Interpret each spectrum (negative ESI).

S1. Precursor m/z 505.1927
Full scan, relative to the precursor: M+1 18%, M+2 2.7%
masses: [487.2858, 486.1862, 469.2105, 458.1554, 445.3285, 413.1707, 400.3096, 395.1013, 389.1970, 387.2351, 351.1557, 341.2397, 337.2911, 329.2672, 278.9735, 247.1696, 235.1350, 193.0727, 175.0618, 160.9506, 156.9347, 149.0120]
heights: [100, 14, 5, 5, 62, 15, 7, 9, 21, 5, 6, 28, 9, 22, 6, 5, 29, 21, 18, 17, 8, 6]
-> Best ion formula, uncertain: C22H33O13-. Much of the strong signal is not assigned to this ion. Observed at 41.0 min. CE 35.

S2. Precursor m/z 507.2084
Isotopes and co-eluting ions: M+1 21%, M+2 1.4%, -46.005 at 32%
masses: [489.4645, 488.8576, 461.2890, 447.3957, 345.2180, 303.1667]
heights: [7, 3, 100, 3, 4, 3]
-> Best ion formula, uncertain: C22H35O13-. A better scan would help confirm this. Much of the strong signal is not assigned to this ion. Observed at 41.2 min. CE 35.

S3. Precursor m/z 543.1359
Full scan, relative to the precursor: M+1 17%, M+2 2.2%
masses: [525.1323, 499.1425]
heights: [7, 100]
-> Formula candidates: C17H28N4O14P-, score 0.19. Observed at 40.7 min. CE 35.

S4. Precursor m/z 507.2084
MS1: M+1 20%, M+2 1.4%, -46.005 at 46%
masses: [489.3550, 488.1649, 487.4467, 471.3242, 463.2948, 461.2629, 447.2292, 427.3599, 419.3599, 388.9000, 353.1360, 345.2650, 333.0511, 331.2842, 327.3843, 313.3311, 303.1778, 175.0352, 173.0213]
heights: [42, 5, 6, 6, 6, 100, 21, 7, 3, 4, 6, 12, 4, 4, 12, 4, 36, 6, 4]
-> Best ion formula, uncertain: C22H35O13-. Much of the strong signal is not assigned to this ion. Observed at 40.8 min. CE 35.

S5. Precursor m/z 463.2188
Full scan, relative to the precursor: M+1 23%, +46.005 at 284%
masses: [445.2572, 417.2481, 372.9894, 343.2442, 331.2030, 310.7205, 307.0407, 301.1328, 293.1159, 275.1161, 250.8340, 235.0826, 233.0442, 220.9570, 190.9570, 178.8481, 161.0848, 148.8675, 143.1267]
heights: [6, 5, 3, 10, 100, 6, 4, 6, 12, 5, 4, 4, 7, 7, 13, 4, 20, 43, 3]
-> Best ion formula, uncertain: C21H35O11-. Another ion of the same compound would help confirm this. Much of the strong signal is not assigned to this ion. Observed at 40.6 min. CE 35.

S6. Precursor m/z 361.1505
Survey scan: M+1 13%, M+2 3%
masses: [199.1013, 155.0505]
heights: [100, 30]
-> Formula candidates: C20H26ClN2S-, score 0.58. If right, neutral C20H27ClN2S, [M-H]-. Observed at 41.2 min. CE 35.

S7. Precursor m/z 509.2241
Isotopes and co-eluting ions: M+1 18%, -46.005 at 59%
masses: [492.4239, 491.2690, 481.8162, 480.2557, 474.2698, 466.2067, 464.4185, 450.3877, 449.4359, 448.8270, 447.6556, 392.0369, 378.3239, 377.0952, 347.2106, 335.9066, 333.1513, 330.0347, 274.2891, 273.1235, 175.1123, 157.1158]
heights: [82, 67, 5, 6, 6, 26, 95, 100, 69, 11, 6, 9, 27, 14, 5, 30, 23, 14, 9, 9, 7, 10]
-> Best ion formula, uncertain: C22H37O13-. A better scan would help confirm this. Much of the strong signal is not assigned to this ion. Observed at 40.8 min. CE 35.

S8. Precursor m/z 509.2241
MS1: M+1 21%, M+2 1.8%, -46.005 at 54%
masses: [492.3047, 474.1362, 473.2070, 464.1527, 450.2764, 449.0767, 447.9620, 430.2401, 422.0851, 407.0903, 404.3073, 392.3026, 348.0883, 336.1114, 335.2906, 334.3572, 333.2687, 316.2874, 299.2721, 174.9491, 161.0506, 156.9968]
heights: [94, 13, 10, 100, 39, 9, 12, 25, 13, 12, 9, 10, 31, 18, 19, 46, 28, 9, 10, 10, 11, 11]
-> Best ion formula, uncertain: C22H37O13-. A better scan would help confirm this. Much of the strong signal is not assigned to this ion. Observed at 40.7 min. CE 35.

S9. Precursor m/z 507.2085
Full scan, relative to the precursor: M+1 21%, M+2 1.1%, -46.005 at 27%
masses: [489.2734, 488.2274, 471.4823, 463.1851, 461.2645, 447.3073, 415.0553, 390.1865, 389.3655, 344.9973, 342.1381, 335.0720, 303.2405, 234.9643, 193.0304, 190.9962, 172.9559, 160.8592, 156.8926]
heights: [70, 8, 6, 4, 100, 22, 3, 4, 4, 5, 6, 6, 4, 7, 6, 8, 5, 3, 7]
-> Best ion formula, uncertain: C22H35O13-. Another ion of the same compound would help confirm this. Much of the strong signal is not assigned to this ion. Observed at 41.2 min. CE 35.

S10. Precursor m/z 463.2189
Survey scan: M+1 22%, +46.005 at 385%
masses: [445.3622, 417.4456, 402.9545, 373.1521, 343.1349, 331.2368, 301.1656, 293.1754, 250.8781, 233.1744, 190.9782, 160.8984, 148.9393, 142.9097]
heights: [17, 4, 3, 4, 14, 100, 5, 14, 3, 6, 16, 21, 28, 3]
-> Best ion formula, uncertain: C21H35O11-. Another ion of the same compound would help confirm this. Much of the strong signal is not assigned to this ion. Observed at 40.6 min. CE 35.

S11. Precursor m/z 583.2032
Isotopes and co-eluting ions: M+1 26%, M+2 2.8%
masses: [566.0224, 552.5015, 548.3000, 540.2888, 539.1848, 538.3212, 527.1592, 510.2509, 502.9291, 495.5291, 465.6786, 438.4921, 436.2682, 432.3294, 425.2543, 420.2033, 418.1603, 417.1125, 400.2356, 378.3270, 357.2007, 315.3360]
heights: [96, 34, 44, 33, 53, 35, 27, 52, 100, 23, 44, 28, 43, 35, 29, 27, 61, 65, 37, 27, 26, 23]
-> Best ion formula, uncertain: C27H35O14-. A better scan would help confirm this. Much of the strong signal is not assigned to this ion. Observed at 40.6 min. CE 35.

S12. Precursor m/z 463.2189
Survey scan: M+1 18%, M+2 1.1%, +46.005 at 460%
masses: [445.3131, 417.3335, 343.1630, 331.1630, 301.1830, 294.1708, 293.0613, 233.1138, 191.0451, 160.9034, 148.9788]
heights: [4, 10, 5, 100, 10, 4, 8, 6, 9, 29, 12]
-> Best ion formula, uncertain: C21H35O11-. A better scan would help confirm this. Observed at 41.1 min. CE 35.

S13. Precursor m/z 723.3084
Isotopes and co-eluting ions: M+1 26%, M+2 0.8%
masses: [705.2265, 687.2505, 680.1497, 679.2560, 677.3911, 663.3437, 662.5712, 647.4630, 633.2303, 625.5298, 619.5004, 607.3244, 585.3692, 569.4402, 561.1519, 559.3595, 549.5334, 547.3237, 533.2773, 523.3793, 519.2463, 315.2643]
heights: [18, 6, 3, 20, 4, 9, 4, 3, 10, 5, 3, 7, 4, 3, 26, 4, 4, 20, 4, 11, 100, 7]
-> Best ion formula, uncertain: C32H51O18-. Observed at 40.9 min. CE 35.

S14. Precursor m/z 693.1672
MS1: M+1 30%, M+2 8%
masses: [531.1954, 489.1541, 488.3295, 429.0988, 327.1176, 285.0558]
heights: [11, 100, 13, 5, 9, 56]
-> Formula candidates: C35H35O11P2-, score 0.29. Observed at 40.9 min. CE 35.

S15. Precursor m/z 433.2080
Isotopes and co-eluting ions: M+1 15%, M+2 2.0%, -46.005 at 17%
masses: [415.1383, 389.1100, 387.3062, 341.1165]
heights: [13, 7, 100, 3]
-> Composition C20H33O10-; not identified further. A better scan would help confirm this. Much of the strong signal is not assigned to this ion. Observed at 40.7 min. CE 35.

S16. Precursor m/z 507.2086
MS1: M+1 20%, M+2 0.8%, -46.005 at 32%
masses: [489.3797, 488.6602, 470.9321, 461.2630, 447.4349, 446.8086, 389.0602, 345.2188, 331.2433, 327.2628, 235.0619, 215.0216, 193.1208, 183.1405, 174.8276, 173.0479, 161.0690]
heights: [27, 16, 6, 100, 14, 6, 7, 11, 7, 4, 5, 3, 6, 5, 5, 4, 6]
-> Best ion formula, uncertain: C22H35O13-. Another ion of the same compound would help confirm this. Much of the strong signal is not assigned to this ion. Observed at 41.2 min. CE 35.

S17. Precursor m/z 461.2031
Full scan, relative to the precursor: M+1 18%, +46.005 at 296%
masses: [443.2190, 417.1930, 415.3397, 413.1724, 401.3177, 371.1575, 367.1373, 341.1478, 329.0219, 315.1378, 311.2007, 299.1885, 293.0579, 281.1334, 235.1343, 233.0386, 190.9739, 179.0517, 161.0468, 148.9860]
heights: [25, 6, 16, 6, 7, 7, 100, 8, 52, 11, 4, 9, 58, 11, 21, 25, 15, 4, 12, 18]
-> Best ion formula, uncertain: C21H33O11-. A better scan would help confirm this. Much of the strong signal is not assigned to this ion. Observed at 41.1 min. CE 35.

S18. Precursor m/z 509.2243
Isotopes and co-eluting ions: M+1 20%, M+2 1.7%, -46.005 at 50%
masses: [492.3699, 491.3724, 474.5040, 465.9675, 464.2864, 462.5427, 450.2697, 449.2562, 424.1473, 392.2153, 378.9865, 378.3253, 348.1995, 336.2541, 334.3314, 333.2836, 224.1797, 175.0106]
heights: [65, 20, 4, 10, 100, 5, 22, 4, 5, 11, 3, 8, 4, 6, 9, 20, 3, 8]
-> Best ion formula, uncertain: C22H37O13-. A better scan would help confirm this. Much of the strong signal is not assigned to this ion. Observed at 40.7 min. CE 35.

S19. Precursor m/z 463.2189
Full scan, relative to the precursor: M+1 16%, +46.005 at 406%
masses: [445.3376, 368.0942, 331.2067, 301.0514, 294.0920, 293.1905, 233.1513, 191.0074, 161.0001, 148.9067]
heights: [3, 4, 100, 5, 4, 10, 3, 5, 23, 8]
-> Best ion formula, uncertain: C21H35O11-. A better scan would help confirm this. Much of the strong signal is not assigned to this ion. Observed at 41.1 min. CE 35.

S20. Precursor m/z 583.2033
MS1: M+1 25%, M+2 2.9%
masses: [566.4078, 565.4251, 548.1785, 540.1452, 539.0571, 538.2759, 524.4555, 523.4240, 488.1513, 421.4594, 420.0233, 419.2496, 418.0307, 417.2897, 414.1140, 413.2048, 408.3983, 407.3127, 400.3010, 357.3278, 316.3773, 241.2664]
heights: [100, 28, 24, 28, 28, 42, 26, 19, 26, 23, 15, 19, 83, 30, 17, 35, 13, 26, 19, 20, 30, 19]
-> Best ion formula, uncertain: C27H35O14-. A better scan would help confirm this. Much of the strong signal is not assigned to this ion. Observed at 40.6 min. CE 35.

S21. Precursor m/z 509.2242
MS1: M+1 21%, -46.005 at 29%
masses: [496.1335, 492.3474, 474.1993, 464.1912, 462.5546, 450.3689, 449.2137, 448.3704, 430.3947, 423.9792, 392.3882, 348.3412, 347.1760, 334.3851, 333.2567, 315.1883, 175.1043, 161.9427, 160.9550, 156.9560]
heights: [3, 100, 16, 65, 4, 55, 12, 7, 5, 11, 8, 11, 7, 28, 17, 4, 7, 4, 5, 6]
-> Best ion formula, uncertain: C22H37O13-. A better scan would help confirm this. Much of the strong signal is not assigned to this ion. Observed at 41.2 min. CE 35.

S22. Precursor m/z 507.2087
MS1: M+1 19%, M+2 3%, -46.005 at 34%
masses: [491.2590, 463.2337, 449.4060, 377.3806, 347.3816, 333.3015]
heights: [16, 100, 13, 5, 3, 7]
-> Best ion formula, uncertain: C22H35O13-. Another ion of the same compound would help confirm this. Much of the strong signal is not assigned to this ion. Observed at 41.0 min. CE 35.

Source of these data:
Listed for the study as a whole: Petroselinum crispum, blank sample
Instrument: LTQ-FT (Thermo Fisher Scientific)
Sample metadata: tissue: shoot; treatment: greenhouse grown, 15N labeled; cultivar: Paramount; organism: Petroselinum crispum
Title: LC-MS analysis of parsley
Repository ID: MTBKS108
